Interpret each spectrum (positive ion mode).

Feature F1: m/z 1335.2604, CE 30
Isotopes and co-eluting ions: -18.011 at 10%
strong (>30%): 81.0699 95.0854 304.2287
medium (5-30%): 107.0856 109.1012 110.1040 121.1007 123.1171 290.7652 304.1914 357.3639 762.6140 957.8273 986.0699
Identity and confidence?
Small ions: 123.1171 C9H15+, 121.1007 C9H13+, 109.1012 C8H13+, 107.0856 C8H11+, 95.0854 C7H11+, 81.0699 C6H9+. It comes off at 12.2 min.

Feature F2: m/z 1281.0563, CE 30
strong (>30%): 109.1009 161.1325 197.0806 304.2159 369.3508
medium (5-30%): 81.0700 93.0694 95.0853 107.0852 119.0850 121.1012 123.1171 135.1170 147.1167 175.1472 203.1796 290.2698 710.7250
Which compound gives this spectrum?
Small ions: 161.1325 C12H17+, 147.1167 C11H15+, 135.1170 C10H15+, 123.1171 C9H15+, 121.1012 C9H13+, 119.0850 C9H11+, 109.1009 C8H13+, 107.0852 C8H11+, 95.0853 C7H11+, 93.0694 C7H9+, 81.0700 C6H9+. It comes off at 12.0 min.

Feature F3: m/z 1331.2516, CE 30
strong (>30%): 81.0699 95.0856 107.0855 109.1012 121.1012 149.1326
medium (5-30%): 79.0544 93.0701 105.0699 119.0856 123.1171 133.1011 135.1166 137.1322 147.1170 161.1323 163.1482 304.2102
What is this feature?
Small ions: 163.1482 C12H19+, 161.1323 C12H17+, 149.1326 C11H17+, 147.1170 C11H15+, 137.1322 C10H17+, 135.1166 C10H15+, 133.1011 C10H13+, 123.1171 C9H15+, 121.1012 C9H13+, 119.0856 C9H11+, 109.1012 C8H13+, 107.0855 C8H11+, 105.0699 C8H9+, 95.0856 C7H11+, 93.0701 C7H9+, 81.0699 C6H9+, 79.0544 C6H7+. It comes off at 12.2 min.

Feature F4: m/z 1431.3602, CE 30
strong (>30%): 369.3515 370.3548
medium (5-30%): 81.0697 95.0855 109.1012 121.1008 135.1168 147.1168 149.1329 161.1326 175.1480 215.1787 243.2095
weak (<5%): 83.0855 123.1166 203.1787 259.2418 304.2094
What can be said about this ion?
Small ions: 161.1326 C12H17+, 149.1329 C11H17+, 147.1168 C11H15+, 135.1168 C10H15+, 121.1008 C9H13+, 109.1012 C8H13+, 95.0855 C7H11+, 81.0697 C6H9+. It comes off at 11.6 min.

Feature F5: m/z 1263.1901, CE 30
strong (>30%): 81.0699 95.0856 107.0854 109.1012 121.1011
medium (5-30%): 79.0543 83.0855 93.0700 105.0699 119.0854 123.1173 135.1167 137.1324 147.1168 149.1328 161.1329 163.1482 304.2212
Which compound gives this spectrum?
Small ions: 163.1482 C12H19+, 161.1329 C12H17+, 149.1328 C11H17+, 147.1168 C11H15+, 137.1324 C10H17+, 135.1167 C10H15+, 123.1173 C9H15+, 121.1011 C9H13+, 119.0854 C9H11+, 109.1012 C8H13+, 107.0854 C8H11+, 105.0699 C8H9+, 95.0856 C7H11+, 93.0700 C7H9+, 83.0855 C6H11+, 81.0699 C6H9+, 79.0543 C6H7+. It comes off at 12.1 min.

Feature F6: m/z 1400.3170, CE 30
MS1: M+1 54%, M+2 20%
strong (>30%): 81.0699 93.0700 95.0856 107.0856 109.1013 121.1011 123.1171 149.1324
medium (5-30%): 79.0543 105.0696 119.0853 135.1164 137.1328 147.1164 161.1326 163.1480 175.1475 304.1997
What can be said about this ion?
Small ions: 163.1480 C12H19+, 161.1326 C12H17+, 149.1324 C11H17+, 147.1164 C11H15+, 137.1328 C10H17+, 135.1164 C10H15+, 123.1171 C9H15+, 121.1011 C9H13+, 119.0853 C9H11+, 109.1013 C8H13+, 107.0856 C8H11+, 105.0696 C8H9+, 95.0856 C7H11+, 93.0700 C7H9+, 81.0699 C6H9+, 79.0543 C6H7+. It comes off at 12.3 min.

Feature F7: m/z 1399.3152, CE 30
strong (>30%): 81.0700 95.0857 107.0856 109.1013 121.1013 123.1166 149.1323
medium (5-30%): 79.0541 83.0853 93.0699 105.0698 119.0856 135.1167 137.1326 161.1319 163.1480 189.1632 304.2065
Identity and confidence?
Small ions: 163.1480 C12H19+, 161.1319 C12H17+, 149.1323 C11H17+, 137.1326 C10H17+, 135.1167 C10H15+, 123.1166 C9H15+, 121.1013 C9H13+, 119.0856 C9H11+, 109.1013 C8H13+, 107.0856 C8H11+, 105.0698 C8H9+, 95.0857 C7H11+, 93.0699 C7H9+, 83.0853 C6H11+, 81.0700 C6H9+, 79.0541 C6H7+. It comes off at 12.3 min.

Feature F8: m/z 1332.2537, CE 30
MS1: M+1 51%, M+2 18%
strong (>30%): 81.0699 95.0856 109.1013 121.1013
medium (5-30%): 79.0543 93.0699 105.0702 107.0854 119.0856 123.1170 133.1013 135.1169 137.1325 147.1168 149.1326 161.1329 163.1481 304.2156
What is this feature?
Small ions: 163.1481 C12H19+, 161.1329 C12H17+, 149.1326 C11H17+, 147.1168 C11H15+, 137.1325 C10H17+, 135.1169 C10H15+, 133.1013 C10H13+, 123.1170 C9H15+, 121.1013 C9H13+, 119.0856 C9H11+, 109.1013 C8H13+, 107.0854 C8H11+, 105.0702 C8H9+, 95.0856 C7H11+, 93.0699 C7H9+, 81.0699 C6H9+, 79.0543 C6H7+. It comes off at 12.2 min.

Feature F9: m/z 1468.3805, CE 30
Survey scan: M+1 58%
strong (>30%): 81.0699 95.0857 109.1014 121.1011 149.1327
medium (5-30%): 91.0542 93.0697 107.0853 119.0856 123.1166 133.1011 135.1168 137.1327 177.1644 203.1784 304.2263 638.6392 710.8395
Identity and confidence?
Small ions: 149.1327 C11H17+, 137.1327 C10H17+, 135.1168 C10H15+, 133.1011 C10H13+, 123.1166 C9H15+, 121.1011 C9H13+, 119.0856 C9H11+, 109.1014 C8H13+, 107.0853 C8H11+, 95.0857 C7H11+, 93.0697 C7H9+, 91.0542 C7H7+, 81.0699 C6H9+. It comes off at 12.3 min.

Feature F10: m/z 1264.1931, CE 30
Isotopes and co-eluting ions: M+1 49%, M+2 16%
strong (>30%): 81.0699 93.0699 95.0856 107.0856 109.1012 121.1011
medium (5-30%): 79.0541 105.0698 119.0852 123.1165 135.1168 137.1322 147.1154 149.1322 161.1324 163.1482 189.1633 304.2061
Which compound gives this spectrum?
Small ions: 163.1482 C12H19+, 161.1324 C12H17+, 149.1322 C11H17+, 137.1322 C10H17+, 135.1168 C10H15+, 123.1165 C9H15+, 121.1011 C9H13+, 119.0852 C9H11+, 109.1012 C8H13+, 107.0856 C8H11+, 105.0698 C8H9+, 95.0856 C7H11+, 93.0699 C7H9+, 81.0699 C6H9+, 79.0541 C6H7+. It comes off at 12.2 min.

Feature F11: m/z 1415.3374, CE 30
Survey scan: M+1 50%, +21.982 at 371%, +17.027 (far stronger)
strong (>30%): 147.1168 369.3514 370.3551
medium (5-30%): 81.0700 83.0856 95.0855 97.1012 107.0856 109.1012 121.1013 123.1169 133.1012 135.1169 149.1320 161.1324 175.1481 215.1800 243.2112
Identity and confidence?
Small ions: 161.1324 C12H17+, 149.1320 C11H17+, 147.1168 C11H15+, 135.1169 C10H15+, 133.1012 C10H13+, 123.1169 C9H15+, 121.1013 C9H13+, 109.1012 C8H13+, 107.0856 C8H11+, 97.1012 C7H13+, 95.0855 C7H11+, 83.0856 C6H11+, 81.0700 C6H9+. It comes off at 11.6 min.

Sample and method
Organism or sample type: Homo sapiens
MS platform: Thermo Q Exactive HF hybrid Orbitrap
Method: reversed phase C18, positive mode
Material: iPSC-derived cardiomyocytes
Treatment: fatty acid supplementation
Genotype: HADHA mutant
Mass range: highmz
Time: 6 days
Title: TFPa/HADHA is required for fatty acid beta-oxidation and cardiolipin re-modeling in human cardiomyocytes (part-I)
